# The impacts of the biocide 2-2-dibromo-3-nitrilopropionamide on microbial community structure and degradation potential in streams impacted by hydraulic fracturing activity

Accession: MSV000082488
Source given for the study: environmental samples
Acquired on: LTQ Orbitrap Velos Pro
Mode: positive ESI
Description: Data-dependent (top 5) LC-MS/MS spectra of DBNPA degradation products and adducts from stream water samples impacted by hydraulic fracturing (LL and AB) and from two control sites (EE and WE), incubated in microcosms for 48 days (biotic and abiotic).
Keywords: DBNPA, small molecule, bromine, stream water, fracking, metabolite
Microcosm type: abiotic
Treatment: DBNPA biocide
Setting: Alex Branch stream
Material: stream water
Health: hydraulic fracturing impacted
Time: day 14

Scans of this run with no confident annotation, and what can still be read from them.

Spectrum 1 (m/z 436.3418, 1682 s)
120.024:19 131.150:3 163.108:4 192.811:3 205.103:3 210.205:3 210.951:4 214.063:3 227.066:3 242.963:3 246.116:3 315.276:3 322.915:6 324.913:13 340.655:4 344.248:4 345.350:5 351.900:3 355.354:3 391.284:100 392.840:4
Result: No confident formula. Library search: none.

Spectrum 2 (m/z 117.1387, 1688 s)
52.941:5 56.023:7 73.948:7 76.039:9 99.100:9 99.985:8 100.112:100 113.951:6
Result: Fragments with one fitting formula: 100.112 C6H14N+. No confident formula. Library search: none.

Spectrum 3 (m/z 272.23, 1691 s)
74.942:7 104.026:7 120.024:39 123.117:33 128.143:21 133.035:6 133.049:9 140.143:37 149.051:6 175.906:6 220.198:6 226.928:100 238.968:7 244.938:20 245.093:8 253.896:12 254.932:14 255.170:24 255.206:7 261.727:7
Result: No confident formula. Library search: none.

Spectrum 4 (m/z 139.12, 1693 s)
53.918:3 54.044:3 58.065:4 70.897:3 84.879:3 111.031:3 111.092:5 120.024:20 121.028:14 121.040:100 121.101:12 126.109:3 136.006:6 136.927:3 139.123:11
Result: No confident formula. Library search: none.

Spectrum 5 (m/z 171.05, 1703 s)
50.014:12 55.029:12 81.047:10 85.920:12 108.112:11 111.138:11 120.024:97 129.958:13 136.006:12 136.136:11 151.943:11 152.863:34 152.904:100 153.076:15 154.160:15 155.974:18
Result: Fragments with one fitting formula: 55.029 C2H3N2+. No confident formula. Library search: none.

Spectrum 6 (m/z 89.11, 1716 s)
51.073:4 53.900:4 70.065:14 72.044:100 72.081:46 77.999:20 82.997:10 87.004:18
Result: No confident formula. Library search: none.

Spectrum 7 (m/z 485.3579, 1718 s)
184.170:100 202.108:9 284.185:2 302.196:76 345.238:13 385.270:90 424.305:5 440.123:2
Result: No confident formula. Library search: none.

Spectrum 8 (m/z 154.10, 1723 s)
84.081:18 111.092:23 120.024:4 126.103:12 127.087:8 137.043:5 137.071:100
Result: No confident formula. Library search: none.

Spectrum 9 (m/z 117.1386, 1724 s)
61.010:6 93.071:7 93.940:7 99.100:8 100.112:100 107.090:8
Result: Fragments with one fitting formula: 100.112 C6H14N+. No confident formula. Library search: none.

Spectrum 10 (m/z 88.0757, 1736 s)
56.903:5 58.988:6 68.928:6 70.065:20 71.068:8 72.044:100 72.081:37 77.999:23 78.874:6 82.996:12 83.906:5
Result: Fragments with one fitting formula: 72.081 C4H10N+, 72.044 C3H6NO+, 70.065 C4H8N+. No confident formula. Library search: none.

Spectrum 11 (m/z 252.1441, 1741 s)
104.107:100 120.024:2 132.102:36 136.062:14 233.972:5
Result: Fragments with one fitting formula: 104.107 C5H14NO+. No confident formula. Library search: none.

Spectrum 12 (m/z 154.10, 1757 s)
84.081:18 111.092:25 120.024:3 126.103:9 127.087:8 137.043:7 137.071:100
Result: No confident formula. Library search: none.

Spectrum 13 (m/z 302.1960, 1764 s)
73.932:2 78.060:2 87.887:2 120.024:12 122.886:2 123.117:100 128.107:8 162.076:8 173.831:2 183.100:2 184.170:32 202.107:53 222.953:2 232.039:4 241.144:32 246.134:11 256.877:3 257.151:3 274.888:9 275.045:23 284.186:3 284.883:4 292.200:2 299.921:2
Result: Fragments with one fitting formula: 123.117 C9H15+. No confident formula. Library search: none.

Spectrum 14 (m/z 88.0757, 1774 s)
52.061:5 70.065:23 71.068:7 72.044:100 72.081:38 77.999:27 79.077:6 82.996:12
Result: Fragments with one fitting formula: 72.081 C4H10N+, 72.044 C3H6NO+, 70.065 C4H8N+. No confident formula. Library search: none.

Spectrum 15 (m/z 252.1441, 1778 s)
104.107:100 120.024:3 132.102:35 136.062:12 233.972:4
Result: Fragments with one fitting formula: 104.107 C5H14NO+. No confident formula. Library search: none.

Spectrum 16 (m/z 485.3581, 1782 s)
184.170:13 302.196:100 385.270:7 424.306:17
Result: No confident formula. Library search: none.
